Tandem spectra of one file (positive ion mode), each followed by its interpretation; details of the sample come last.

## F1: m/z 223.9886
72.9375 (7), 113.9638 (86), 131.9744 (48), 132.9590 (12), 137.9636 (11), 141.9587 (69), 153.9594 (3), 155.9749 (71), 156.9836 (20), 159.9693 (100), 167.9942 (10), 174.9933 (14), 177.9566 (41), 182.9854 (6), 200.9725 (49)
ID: Likely inorganic or metal-containing ion. (p = 0.80). Elutes at 410 s.

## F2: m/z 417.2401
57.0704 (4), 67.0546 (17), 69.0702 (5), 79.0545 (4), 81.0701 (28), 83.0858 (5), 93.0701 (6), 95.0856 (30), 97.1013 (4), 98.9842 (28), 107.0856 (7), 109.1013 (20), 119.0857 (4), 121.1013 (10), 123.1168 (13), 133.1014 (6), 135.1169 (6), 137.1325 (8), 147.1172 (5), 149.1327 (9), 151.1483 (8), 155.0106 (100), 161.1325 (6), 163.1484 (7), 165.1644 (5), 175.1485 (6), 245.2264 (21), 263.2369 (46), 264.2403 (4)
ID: Ion formula probably C21H38O6P+. (p = 0.64). Elutes at 409 s.
Assigned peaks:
- 57.0704 = C4H9+
- 67.0546 = C5H7+
- 69.0702 = C5H9+
- 79.0545 = C6H7+
- 81.0701 = C6H9+
- 83.0858 = C6H11+
- 93.0701 = C7H9+
- 95.0856 = C7H11+
- 98.9842 = H4O4P+
- 107.0856 = C8H11+
- 109.1013 = C8H13+
- 121.1013 = C9H13+
- 123.1168 = C9H15+
- 133.1014 = C10H13+
- 135.1169 = C10H15+
- 137.1325 = C10H17+
- 147.1172 = C11H15+
- 149.1327 = C11H17+
- 151.1483 = C11H19+
- 155.0106 = C3H8O5P+
- 161.1325 = C12H17+
- 163.1484 = C12H19+
- 165.1644 = C12H21+
- 175.1485 = C13H19+
- 245.2264 = C18H29+ loss of C3H9O6P
- 263.2369 = C18H31O+ loss of C3H7O5P
Chance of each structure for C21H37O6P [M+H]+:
- CPA(18:2(9Z,12Z)/0:0), CCCCCC=CCC=CCCCCCCCC(=O)OCC1COP(=O)(O)O1 (43%)
- none of these (57%)

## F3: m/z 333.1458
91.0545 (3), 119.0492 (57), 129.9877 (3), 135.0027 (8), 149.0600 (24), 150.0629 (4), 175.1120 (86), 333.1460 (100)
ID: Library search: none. Formula candidates: C15H26O6P+ 0.42. Elutes at 412 s.

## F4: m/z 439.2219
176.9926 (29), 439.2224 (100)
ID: Ion formula probably C21H37NaO6P+. This scan alone may not settle the call. (p = 0.72). Elutes at 409 s.
Assigned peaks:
- 176.9926 = C3H7NaO5P+
- 439.2224 = C21H37NaO6P+ precursor
Chance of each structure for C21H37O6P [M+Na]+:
- CPA(18:2(9Z,12Z)/0:0), CCCCCC=CCC=CCCCCCCCC(=O)OCC1COP(=O)(O)O1 (21%)
- CC=CCC=CCC=CCCCCCCCCC1OCC(COP(=O)(O)O)O1 (4%)
- none of these (75%)

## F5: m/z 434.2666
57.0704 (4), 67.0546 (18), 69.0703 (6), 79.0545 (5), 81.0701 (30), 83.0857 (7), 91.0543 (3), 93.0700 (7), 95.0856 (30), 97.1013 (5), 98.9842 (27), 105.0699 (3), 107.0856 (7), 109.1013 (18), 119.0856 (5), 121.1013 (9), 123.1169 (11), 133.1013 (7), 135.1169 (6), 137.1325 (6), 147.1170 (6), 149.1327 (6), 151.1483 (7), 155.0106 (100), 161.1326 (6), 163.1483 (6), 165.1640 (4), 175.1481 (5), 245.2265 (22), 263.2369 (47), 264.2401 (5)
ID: Ion formula probably C21H41NO6P+. (p = 0.53). Elutes at 409 s.
Assigned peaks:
- 67.0546 = C5H7+
- 69.0703 = C5H9+
- 79.0545 = C6H7+
- 81.0701 = C6H9+
- 83.0857 = C6H11+
- 93.0700 = C7H9+
- 95.0856 = C7H11+
- 97.1013 = C7H13+
- 98.9842 = H4O4P+
- 107.0856 = C8H11+
- 109.1013 = C8H13+
- 119.0856 = C9H11+
- 121.1013 = C9H13+
- 123.1169 = C9H15+
- 133.1013 = C10H13+
- 135.1169 = C10H15+
- 137.1325 = C10H17+
- 147.1170 = C11H15+
- 149.1327 = C11H17+
- 151.1483 = C11H19+
- 155.0106 = C3H8O5P+
- 161.1326 = C12H17+
- 163.1483 = C12H19+
- 165.1640 = C12H21+
- 175.1481 = C13H19+
- 245.2265 = C18H29+ loss of C3H12NO6P
- 263.2369 = C18H31O+ loss of C3H10NO5P
Chance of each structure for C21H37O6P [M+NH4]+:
- CPA(18:2(9Z,12Z)/0:0), CCCCCC=CCC=CCCCCCCCC(=O)OCC1COP(=O)(O)O1 (44%)
- none of these (56%)

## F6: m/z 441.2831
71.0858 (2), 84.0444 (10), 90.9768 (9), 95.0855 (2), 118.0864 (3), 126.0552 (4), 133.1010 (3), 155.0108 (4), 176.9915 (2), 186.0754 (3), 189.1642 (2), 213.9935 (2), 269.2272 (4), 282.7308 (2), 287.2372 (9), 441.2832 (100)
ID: Ion formula probably C22H42NaO7+. This ion alone may not settle the call. Elutes at 413 s.

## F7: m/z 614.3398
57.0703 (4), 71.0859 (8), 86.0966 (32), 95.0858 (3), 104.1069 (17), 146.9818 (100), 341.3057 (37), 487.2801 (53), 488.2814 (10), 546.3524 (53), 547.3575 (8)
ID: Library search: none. Formula: undetermined. Small ions: 104.1069 C5H14NO+, 86.0966 C5H12N+, 71.0859 C5H11+. Possible markers: 104.1069 (choline), 86.0966 (leucine or isoleucine immonium). Elutes at 408 s.

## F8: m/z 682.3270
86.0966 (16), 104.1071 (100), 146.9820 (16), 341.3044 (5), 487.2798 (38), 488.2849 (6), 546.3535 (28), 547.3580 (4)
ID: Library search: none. Formula: undetermined. Small ions: 104.1071 C5H14NO+, 86.0966 C5H12N+. Possible markers: 104.1071 (choline). Elutes at 413 s.
